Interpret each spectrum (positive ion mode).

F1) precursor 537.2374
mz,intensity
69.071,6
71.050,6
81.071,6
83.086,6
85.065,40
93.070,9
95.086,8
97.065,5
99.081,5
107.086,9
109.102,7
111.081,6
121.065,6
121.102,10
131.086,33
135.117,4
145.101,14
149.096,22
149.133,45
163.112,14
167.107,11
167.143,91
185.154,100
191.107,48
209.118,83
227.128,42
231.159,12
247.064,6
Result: Candidate ion formulas, none certain: C24H41O11S+ (score 0.09, explains 100%). Small ions: 149.133 C11H17+, 145.101 C11H13+, 131.086 C10H11+, 121.102 C9H13+, 111.081 C7H11O+, 109.102 C8H13+, 107.086 C8H11+, 95.086 C7H11+, 93.070 C7H9+, 85.065 C5H9O+, 83.086 C6H11+, 81.071 C6H9+, 71.050 C4H7O+, 69.071 C5H9+. Retention 13.2 min.

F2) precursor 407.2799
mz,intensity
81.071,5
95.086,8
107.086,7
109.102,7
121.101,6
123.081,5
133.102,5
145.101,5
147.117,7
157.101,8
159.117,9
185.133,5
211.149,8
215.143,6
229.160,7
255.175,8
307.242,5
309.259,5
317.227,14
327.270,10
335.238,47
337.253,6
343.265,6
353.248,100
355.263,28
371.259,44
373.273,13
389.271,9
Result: [M+H]+ of C24H38O5; a weak lead is 3-alpha-7-beta-12-keto, CC(CCC(=O)O)C1CCC2C3C(O)CC4CC(O)CCC4(C)C3CC(=O)C12C or something close to it. Class: Steroids and steroid derivatives. Retention 14.8 min.
Ranked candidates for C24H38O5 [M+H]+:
  0.13 3-alpha-7-beta-12-keto, CC(CCC(=O)O)C1CCC2C3C(O)CC4CC(O)CCC4(C)C3CC(=O)C12C
  0.06 CC(CCC(=O)O)C1CCC2C3C(=O)CC4CC(O)CCC4(C)C3C(O)CC12C
  0.04 3alpha,12beta-Dihydroxy-11-oxo-5beta-cholan-24-oic Acid, CC(CCC(=O)O)C1CCC2C3CCC4CC(O)CCC4(C)C3C(=O)C(O)C12C
  0.77 not listed
Peaks:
  389.271 = C24H37O4+ loss of H2O
  371.259 = C24H35O3+ loss of 2 H2O
  353.248 = C24H33O2+ loss of 3 H2O
  343.265 = C23H35O2+ loss of CH2O2 + H2O
  335.238 = C24H31O+ loss of H8O4
  327.270 = C23H35O+ loss of CH4O4
  317.227 = C24H29+ loss of H10O5
  309.259 = C23H33+ loss of CH6O5
  307.242 = C23H31+ loss of CH8O5
  229.160 = C16H21O+ loss of C8H18O4
  215.143 = C15H19O+ loss of C9H20O4
  211.149 = C16H19+ loss of C8H20O5
  185.133 = C14H17+
  159.117 = C12H15+
  157.101 = C12H13+
  147.117 = C11H15+
  145.101 = C11H13+
  133.102 = C10H13+
  123.081 = C8H11O+
  121.101 = C9H13+
  109.102 = C8H13+
  107.086 = C8H11+
  95.086 = C7H11+
  81.071 = C6H9+

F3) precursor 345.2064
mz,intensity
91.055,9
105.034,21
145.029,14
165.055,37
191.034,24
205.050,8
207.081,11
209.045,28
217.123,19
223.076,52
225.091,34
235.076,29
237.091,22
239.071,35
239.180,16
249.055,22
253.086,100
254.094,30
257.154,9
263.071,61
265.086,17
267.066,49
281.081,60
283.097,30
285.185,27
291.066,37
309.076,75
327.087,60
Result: Best ion formula, uncertain: C21H29O4+. Much of the strong signal is not assigned to this ion. Retention 13.4 min.

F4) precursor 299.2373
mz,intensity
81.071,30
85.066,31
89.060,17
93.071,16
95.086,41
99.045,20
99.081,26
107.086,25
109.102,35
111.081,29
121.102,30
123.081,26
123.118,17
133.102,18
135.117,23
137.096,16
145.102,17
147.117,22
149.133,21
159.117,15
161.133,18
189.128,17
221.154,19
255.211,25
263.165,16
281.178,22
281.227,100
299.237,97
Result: Tentatively 5beta-pregnan-3,20-dione, CC(=O)C1CCC2C3CCC4CC(=O)CCC4(C)C3CCC12C (C21H32O2, [M+H-H2O]+). Retention 14.3 min.
Ranked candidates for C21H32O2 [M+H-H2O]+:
  0.53 5beta-pregnan-3,20-dione, CC(=O)C1CCC2C3CCC4CC(=O)CCC4(C)C3CCC12C
  0.04 CC(=O)C1CCC2C3CCC4CCCCC4(C)C3CC(=O)C12C
  0.03 CC(=O)OC1CCC2(C)C(CCC3C4CC=CC4(C)CCC32)C1
  0.40 not listed
Peaks:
  299.237 = C21H31O+ (precursor)
  281.227 = C21H29+ loss of H2O
  255.211 = C19H27+ loss of C2H4O
  189.128 = C13H17O+ loss of C8H14
  161.133 = C12H17+ loss of C9H14O
  159.117 = C12H15+ loss of C9H16O
  149.133 = C11H17+ loss of C10H14O
  147.117 = C11H15+ loss of C10H16O
  145.102 = C11H13+ loss of C10H18O
  137.096 = C9H13O+ loss of C12H18
  135.117 = C10H15+ loss of C11H16O
  133.102 = C10H13+ loss of C11H18O
  123.118 = C9H15+ loss of C12H16O
  123.081 = C8H11O+ loss of C13H20
  121.102 = C9H13+ loss of C12H18O
  111.081 = C7H11O+ loss of C14H20
  109.102 = C8H13+ loss of C13H18O
  107.086 = C8H11+ loss of C13H20O
  99.081 = C6H11O+
  95.086 = C7H11+
  93.071 = C7H9+
  85.066 = C5H9O+
  81.071 = C6H9+

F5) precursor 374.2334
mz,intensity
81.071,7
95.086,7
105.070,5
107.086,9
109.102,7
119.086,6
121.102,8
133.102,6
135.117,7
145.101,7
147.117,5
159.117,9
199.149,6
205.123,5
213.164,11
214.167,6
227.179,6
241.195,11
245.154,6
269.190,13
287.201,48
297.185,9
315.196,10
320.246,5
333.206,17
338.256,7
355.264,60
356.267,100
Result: Best ion formula, uncertain: C22H32NO4+. Much of the strong signal is not assigned to this ion. Retention 14.6 min.

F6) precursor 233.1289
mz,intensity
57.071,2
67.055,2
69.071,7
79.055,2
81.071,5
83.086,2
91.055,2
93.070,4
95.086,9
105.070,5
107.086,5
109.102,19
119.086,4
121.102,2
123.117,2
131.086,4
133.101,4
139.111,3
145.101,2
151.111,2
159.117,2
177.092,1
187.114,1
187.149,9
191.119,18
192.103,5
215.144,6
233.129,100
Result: Likely formula C13H16N2O2 ([M+H]+, ion C13H17N2O2+). Retention 14.9 min.
Peaks:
  233.129 = C13H17N2O2+ (precursor)
  192.103 = C11H14NO2+ loss of C2H3N
  191.119 = C11H15N2O+ loss of C2H2O
  177.092 = C11H13O2+ loss of C2H4N2
  159.117 = C12H15+ loss of CH2N2O2
  145.101 = C11H13+ loss of C2H4N2O2
  139.111 = C9H15O+ loss of C4H2N2O
  133.101 = C10H13+ loss of C3H4N2O2
  131.086 = C10H11+ loss of C3H6N2O2
  123.117 = C9H15+ loss of C4H2N2O2
  121.102 = C9H13+ loss of C4H4N2O2
  119.086 = C9H11+ loss of C4H6N2O2
  109.102 = C8H13+ loss of C5H4N2O2
  107.086 = C8H11+ loss of C5H6N2O2
  105.070 = C8H9+ loss of C5H8N2O2
  95.086 = C7H11+ loss of C6H6N2O2
  93.070 = C7H9+ loss of C6H8N2O2
  91.055 = C7H7+ loss of C6H10N2O2
  83.086 = C6H11+ loss of C7H6N2O2
  81.071 = C6H9+ loss of C7H8N2O2
  79.055 = C6H7+ loss of C7H10N2O2
  69.071 = C5H9+ loss of C8H8N2O2
  67.055 = C5H7+ loss of C8H10N2O2
  57.071 = C4H9+ loss of C9H8N2O2

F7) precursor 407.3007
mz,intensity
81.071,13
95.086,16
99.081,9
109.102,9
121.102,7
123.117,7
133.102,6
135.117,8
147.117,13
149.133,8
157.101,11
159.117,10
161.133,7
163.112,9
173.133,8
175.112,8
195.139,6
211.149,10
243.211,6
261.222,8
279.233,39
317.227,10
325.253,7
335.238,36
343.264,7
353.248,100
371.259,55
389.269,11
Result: Best ion formula, uncertain: C21H43O7+. This scan alone may not settle the call. Much of the strong signal is not assigned to this ion. Retention 12.7 min.

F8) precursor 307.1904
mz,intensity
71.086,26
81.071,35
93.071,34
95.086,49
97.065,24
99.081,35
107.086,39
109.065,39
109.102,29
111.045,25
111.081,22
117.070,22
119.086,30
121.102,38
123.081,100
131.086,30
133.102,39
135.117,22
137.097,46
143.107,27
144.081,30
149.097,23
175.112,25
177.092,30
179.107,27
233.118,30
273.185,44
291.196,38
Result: Best ion formula, uncertain: C16H28NaO4+. The call may need more than this one scan. Retention 13.0 min.
Peaks:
  179.107 = C11H15O2+ loss of C5H13NaO2
  149.097 = C10H13O+ loss of C6H15NaO3
  143.107 = C8H15O2+ loss of C8H13NaO2
  137.097 = C9H13O+ loss of C7H15NaO3
  135.117 = C10H15+ loss of C6H13NaO4
  133.102 = C10H13+ loss of C6H15NaO4
  131.086 = C10H11+ loss of C6H17NaO4
  123.081 = C8H11O+ loss of C8H17NaO3
  121.102 = C9H13+ loss of C7H15NaO4
  119.086 = C9H11+ loss of C7H17NaO4
  117.070 = C9H9+ loss of C7H19NaO4
  111.081 = C7H11O+ loss of C9H17NaO3
  111.045 = C6H7O2+ loss of C10H21NaO2
  109.102 = C8H13+ loss of C8H15NaO4
  109.065 = C7H9O+ loss of C9H19NaO3
  107.086 = C8H11+
  99.081 = C6H11O+
  97.065 = C6H9O+
  95.086 = C7H11+
  93.071 = C7H9+
  81.071 = C6H9+
  71.086 = C5H11+

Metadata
Source: Mus musculus
MS platform: Q-Exactive
Study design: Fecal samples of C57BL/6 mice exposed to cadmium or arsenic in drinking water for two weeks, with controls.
Medium: drinking water
Time: 2 weeks exposure
Material: feces
Strain: C57BL/6
Method: nanoLC Q-Exactive positive DDA
Data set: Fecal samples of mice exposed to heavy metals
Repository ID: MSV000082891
